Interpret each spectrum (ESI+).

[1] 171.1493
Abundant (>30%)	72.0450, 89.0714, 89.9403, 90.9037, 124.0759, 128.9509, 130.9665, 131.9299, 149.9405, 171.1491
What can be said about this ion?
Ion formula probably C9H19N2O+. This spectrum alone may not be enough to confirm it. Retention time: 43 s.

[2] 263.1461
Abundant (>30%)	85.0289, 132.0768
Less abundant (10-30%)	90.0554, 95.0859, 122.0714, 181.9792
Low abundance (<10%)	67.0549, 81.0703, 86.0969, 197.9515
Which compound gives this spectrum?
Ion formula probably C8H19N6O4+. This spectrum alone may not be enough to confirm it. Estimated probability 0.54. Retention time: 40 s.
Peaks:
85.0289: C4H5O2+
86.0969: C5H12N+
90.0554: C3H8NO2+
122.0714: C6H8N3+
132.0768: C4H10N3O2+

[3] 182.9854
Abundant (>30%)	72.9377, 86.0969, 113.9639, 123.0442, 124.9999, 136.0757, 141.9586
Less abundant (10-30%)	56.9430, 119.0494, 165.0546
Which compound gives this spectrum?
Likely iron adduct ion: FeC5H7N2O2+. Estimated probability 0.93. Retention time: 36 s.

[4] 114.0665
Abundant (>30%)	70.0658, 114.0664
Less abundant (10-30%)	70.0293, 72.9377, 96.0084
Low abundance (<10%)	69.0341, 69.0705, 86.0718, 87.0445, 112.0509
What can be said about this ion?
Ion formula probably C4H8N3O+. Retention time: 40 s.

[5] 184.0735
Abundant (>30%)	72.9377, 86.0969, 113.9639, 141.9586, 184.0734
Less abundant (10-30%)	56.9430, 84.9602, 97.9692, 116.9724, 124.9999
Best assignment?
Ion formula C5H15NO4P+; adduct and structure open. A better scan would help confirm this. Much of the strong signal is not assigned to this ion. Retention time: 43 s.

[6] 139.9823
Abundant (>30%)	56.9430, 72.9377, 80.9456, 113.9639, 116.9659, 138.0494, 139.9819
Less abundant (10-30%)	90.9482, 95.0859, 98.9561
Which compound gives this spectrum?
Reads as inorganic or metal-containing ion. Estimated probability 0.80. Retention time: 38 s.

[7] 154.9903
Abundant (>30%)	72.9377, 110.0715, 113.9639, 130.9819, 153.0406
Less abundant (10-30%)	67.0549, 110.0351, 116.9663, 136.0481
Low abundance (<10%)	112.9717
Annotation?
Likely iron adduct ion: FeC4H7N2O+. A better scan would help confirm this. Estimated probability 0.92. Retention time: 42 s.

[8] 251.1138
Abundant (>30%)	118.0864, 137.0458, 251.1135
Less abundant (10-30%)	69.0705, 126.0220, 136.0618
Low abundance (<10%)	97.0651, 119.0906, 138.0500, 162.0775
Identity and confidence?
Candidate ion formulas, none certain: C11H15N4O3+, score 0.63. Assuming C11H15N4O3+: main product ions: 137.0458 C5H5N4O+, 118.0864 C5H12NO2+, 97.0651 C6H9O+, 69.0705 C5H9+. Retention time: 43 s.

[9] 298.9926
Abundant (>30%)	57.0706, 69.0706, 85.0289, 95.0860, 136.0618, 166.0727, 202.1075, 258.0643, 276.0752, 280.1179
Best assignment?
Fragments with one fitting formula: 95.0860 C7H11+, 85.0289 C4H5O2+, 69.0706 C5H9+, 57.0706 C4H9+. Retention time: 38 s.

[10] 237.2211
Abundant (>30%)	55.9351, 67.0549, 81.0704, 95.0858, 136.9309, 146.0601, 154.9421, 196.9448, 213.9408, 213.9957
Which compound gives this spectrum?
Fragments with one fitting formula: 95.0858 C7H11+, 81.0704 C6H9+, 67.0549 C5H7+. Retention time: 42 s.

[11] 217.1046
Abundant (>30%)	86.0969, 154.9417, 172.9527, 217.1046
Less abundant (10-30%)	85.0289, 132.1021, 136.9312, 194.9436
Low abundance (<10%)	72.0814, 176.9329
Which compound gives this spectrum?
Fragments with one fitting formula: 86.0969 C5H12N+. Retention time: 41 s.

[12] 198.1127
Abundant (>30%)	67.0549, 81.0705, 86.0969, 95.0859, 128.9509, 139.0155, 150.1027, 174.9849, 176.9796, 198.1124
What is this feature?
Ion formula probably C10H16NO3+. Estimated probability 0.71. Retention time: 40 s.
Peaks:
67.0549: C5H7+
81.0705: C6H9+
86.0969: C5H12N+
95.0859: C7H11+
198.1124: C10H16NO3+ precursor

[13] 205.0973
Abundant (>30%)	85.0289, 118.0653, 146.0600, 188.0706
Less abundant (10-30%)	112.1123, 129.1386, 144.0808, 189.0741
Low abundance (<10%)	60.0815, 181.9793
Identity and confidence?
Likely Tryptophan, NC(Cc1c[nH]c2ccccc12)C(=O)O (C11H12N2O2, [M+H]+). Estimated probability 0.82. Retention time: 40 s.
Peaks:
85.0289: C4H5O2+
118.0653: C8H8N+ (*c1c[nH]c2ccccc12)
144.0808: C10H10N+ (CH3NO2 lost)
146.0600: C9H8NO+ (C2H5NO lost)
188.0706: C11H10NO2+ (NH3 lost)
Candidates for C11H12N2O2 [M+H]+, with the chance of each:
Tryptophan, NC(Cc1c[nH]c2ccccc12)C(=O)O, p=0.82
other, p=0.18

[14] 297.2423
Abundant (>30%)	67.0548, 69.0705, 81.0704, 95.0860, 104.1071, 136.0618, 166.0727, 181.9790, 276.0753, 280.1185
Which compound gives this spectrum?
Fragments with one fitting formula: 104.1071 C5H14NO+, 95.0860 C7H11+, 81.0704 C6H9+, 69.0705 C5H9+, 67.0548 C5H7+. Retention time: 42 s.

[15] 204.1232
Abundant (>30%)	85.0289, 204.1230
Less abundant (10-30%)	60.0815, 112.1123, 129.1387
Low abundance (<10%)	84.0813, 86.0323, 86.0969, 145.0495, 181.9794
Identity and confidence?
[M]+ of C9H18NO4; a weak lead is Acetylcarnitine, CC(=O)OC(CC(=O)O)C[N+](C)(C)C or something close to it. Estimated probability 0.69. Retention time: 37 s.
Peaks:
60.0815: C3H10N+
84.0813: C5H10N+
85.0289: C4H5O2+
112.1123: C7H14N+ (C2H4O4 lost)
145.0495: C6H9O4+ (C3H9N lost)
204.1230: C9H18NO4+ precursor
Candidates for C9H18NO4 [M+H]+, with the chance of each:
Acetylcarnitine, CC(=O)OC(CC(=O)O)C[N+](C)(C)C, p=0.30
other, p=0.70

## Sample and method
Species: Mus musculus
MS platform: Q Exactive
Preparation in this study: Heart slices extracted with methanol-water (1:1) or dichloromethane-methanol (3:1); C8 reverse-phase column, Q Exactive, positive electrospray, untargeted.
Sample metadata: material: heart slices; latitude and longitude as deposited: 35.19 N, 97.44 W; method: C8 column, positive mode, Q Exactive; extract: aqueous only, no organic extraction
Study: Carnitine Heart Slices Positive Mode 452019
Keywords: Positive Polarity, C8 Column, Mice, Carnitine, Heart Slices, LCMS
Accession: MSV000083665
